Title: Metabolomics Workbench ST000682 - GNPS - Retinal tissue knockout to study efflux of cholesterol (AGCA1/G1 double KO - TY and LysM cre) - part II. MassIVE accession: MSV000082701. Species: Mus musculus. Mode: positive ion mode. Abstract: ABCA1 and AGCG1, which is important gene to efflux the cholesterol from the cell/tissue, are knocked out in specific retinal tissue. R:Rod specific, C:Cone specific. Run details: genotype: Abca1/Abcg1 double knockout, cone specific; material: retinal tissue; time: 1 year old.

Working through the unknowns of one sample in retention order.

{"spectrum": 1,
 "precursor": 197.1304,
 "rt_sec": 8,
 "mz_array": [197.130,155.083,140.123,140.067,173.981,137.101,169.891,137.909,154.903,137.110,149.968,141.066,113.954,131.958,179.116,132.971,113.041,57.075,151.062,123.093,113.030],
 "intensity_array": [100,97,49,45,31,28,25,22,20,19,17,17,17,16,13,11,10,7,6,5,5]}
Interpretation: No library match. No confident formula. Neutral losses: C3H6 to 155.083, C2H4O2 to 137.110. Small ions: 141.066 C6H9N2O2+, 123.093 C7H11N2+.

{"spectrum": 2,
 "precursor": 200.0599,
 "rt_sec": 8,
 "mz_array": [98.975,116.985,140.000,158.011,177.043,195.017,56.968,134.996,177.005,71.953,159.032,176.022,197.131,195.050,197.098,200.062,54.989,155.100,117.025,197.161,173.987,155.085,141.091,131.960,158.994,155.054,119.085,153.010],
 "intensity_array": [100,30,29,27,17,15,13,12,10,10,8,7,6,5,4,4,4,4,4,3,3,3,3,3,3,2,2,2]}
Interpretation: Reads as calcium adduct ion (CaC7H14NO3+).

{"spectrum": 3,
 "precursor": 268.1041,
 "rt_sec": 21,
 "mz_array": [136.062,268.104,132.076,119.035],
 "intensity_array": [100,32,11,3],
 "label": ["C5H6N5+","C10H14N5O4+ (precursor)","C4H10N3O2+",""]}
Interpretation: C10H14N5O4+; most likely C10H13N5O4 as [M+H]+. No structure assigned.
Structure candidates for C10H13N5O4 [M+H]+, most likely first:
- 2-(hydroxymethyl)-5-(2-imino-1H-purin-9-yl)oxolane-3,4-diol, N=c1nc2c(c[nH]1)ncn2C1OC(CO)C(O)C1O (0.07)
- Adenosine, Nc1ncnc2c1ncn2C1OC(CO)C(O)C1O (0.06)
- 2-(6-aminopurin-9-yl)oxane-3,4,5-triol, Nc1ncnc2c1ncn2C1OCC(O)C(O)C1O (0.03)
- not listed (0.84)

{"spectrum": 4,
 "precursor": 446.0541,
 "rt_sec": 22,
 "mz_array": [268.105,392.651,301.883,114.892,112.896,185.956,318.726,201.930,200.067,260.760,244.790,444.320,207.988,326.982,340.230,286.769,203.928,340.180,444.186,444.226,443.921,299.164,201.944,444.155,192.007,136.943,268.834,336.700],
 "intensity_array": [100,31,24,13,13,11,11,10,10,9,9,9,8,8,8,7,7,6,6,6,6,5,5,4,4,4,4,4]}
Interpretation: Likely inorganic or metal-containing ion.

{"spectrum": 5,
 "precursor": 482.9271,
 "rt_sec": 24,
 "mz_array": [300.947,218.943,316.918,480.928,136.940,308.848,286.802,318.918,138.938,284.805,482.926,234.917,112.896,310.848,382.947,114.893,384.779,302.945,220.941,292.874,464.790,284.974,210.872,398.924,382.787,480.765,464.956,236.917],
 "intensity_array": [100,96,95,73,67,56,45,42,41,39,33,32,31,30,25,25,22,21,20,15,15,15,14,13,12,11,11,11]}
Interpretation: Likely inorganic or metal-containing ion.

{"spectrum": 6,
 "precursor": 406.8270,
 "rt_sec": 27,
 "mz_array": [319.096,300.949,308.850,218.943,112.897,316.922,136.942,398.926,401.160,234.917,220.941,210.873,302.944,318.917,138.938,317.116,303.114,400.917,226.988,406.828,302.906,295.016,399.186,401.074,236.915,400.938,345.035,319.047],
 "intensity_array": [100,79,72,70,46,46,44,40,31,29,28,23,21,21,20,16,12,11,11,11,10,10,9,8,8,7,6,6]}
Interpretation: Likely inorganic or metal-containing ion.

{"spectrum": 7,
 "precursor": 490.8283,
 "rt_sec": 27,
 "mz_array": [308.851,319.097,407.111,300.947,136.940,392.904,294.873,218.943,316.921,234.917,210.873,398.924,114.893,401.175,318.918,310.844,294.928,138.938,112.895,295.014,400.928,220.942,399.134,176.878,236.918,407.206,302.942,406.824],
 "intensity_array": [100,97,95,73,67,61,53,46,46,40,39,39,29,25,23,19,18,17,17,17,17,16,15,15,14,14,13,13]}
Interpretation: Likely inorganic or metal-containing ion.

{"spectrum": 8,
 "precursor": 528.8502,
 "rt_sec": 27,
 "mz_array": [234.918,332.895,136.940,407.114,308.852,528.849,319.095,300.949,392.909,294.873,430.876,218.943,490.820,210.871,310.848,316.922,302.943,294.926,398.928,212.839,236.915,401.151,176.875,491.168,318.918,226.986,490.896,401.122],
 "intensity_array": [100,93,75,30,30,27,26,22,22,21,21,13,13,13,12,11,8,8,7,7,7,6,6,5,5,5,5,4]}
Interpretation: Likely inorganic or metal-containing ion.

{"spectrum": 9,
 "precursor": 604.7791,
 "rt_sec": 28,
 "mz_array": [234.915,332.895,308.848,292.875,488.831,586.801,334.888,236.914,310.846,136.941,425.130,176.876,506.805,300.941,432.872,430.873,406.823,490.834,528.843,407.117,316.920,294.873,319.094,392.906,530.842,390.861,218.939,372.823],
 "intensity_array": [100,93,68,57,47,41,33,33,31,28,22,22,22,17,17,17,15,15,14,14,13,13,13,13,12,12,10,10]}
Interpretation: Likely inorganic or metal-containing ion.

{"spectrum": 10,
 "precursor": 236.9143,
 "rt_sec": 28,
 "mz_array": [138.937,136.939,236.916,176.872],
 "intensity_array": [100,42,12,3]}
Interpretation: Ion formula probably C3H4NaO5P2S+. A better scan would help confirm this.

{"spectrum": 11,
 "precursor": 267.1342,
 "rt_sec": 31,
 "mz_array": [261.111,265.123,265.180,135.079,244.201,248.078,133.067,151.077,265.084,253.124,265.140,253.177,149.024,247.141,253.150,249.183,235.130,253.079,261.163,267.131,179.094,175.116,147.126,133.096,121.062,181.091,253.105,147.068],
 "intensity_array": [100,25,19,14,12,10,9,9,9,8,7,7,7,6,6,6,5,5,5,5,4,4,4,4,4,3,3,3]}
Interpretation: Ion formula probably C13H19N2O4+. This spectrum alone may not be enough to confirm it. Much of the strong signal is not assigned to this ion.

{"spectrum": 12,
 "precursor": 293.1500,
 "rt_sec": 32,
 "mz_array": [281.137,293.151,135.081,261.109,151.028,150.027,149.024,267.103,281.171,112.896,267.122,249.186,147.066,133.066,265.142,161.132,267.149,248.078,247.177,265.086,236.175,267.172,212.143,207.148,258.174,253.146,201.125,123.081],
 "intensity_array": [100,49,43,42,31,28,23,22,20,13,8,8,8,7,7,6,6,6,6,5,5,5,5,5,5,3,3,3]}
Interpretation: Ion formula probably C15H21N2O4+. This spectrum alone may not be enough to confirm it. Much of the strong signal is not assigned to this ion.

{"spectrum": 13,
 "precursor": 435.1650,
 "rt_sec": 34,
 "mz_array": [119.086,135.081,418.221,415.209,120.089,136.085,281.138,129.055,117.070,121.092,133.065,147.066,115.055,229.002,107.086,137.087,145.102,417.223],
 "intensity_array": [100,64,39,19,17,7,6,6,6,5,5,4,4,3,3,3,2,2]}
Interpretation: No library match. No confident formula. Small ions: 129.055 C6H9O3+, 119.086 C9H11+, 117.070 C9H9+.

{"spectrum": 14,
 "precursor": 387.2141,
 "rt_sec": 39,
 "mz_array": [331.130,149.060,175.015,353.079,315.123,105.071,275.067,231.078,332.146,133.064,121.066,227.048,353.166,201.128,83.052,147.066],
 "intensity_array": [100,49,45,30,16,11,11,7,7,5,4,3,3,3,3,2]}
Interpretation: Ion formula probably C21H32NaO5+.

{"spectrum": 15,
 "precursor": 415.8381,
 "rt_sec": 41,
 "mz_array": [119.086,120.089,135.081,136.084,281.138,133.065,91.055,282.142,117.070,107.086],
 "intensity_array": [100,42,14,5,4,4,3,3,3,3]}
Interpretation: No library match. No confident formula. Small ions: 135.081 C9H11O+, 119.086 C9H11+.
